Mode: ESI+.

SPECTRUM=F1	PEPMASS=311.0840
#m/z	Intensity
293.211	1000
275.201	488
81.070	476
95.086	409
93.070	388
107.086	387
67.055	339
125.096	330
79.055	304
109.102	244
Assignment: Fragments with one fitting formula: 109.102 C8H13+, 107.086 C8H11+, 95.086 C7H11+, 93.070 C7H9+, 81.070 C6H9+, 79.055 C6H7+, 67.055 C5H7+. No confident formula. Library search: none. Retention time: 378 s.

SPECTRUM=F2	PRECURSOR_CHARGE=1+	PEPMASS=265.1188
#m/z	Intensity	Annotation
95.086	1000	C7H11+
159.117	987	C12H15+
93.070	984	C7H9+
107.086	944	C8H11+
81.070	874	C6H9+
119.086	801	C9H11+
99.045	799	C5H7O2+
165.091	697	C10H13O2+
83.050	678	C5H7O+
229.195	629
Assignment: The ion is C13H17N2O4+. This scan alone may not settle the call. (p = 0.93). Retention time: 375 s.

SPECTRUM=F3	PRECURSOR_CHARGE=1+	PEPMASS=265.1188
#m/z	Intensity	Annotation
159.117	1000	C12H15+
93.070	920	C7H9+
95.086	910	C7H11+
81.070	902	C6H9+
107.086	875	C8H11+
229.195	738
119.086	702	C9H11+
99.045	694	C5H7O2+
105.070	599	C8H9+
247.133	595
Assignment: The ion is C13H17N2O4+. This scan alone may not settle the call. (p = 0.94). Retention time: 377 s.

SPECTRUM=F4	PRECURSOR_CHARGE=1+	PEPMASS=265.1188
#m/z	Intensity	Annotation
95.086	1000	C7H11+
159.117	964	C12H15+
93.070	950	C7H9+
81.071	905	C6H9+
107.086	819	C8H11+
99.044	758	C5H7O2+
229.195	714
83.050	687	C5H7O+
119.086	665	C9H11+
247.133	660
Assignment: The ion is C13H17N2O4+. This scan alone may not settle the call. (p = 0.94). Retention time: 377 s.

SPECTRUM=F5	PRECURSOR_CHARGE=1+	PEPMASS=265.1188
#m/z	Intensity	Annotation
159.117	1000	C12H15+
95.086	874	C7H11+
107.086	798	C8H11+
81.070	748	C6H9+
119.086	741	C9H11+
93.070	732	C7H9+
229.195	730
99.044	660	C5H7O2+
85.065	614	C5H9O+
109.065	582	C7H9O+
Assignment: The ion is C13H17N2O4+. This scan alone may not settle the call. (p = 0.94). Retention time: 376 s.

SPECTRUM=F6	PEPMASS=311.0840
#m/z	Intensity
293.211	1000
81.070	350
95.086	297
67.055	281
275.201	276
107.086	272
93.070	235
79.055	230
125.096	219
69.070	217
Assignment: Fragments with one fitting formula: 107.086 C8H11+, 95.086 C7H11+, 93.070 C7H9+, 81.070 C6H9+, 79.055 C6H7+, 69.070 C5H9+, 67.055 C5H7+. No confident formula. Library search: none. Retention time: 376 s.

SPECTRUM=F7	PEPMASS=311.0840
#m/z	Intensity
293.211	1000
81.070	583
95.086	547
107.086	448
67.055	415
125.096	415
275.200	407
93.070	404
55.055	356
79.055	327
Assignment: Fragments with one fitting formula: 107.086 C8H11+, 95.086 C7H11+, 93.070 C7H9+, 81.070 C6H9+, 79.055 C6H7+, 67.055 C5H7+, 55.055 C4H7+. No confident formula. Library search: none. Retention time: 377 s.

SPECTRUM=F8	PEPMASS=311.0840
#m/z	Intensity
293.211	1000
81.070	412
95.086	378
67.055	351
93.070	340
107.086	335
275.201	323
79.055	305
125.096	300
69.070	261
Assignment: Fragments with one fitting formula: 107.086 C8H11+, 95.086 C7H11+, 93.070 C7H9+, 81.070 C6H9+, 79.055 C6H7+, 69.070 C5H9+, 67.055 C5H7+. No confident formula. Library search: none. Retention time: 376 s.

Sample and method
Source given for the study: chemicals
MS platform: Q Exactive Plus
Run details: dose: 100 uM; time: 10080 min; material: phenylacetyl L-glutamine; setting: Glass surface
Dataset: Swabbing Project Massive Documents data
Tags: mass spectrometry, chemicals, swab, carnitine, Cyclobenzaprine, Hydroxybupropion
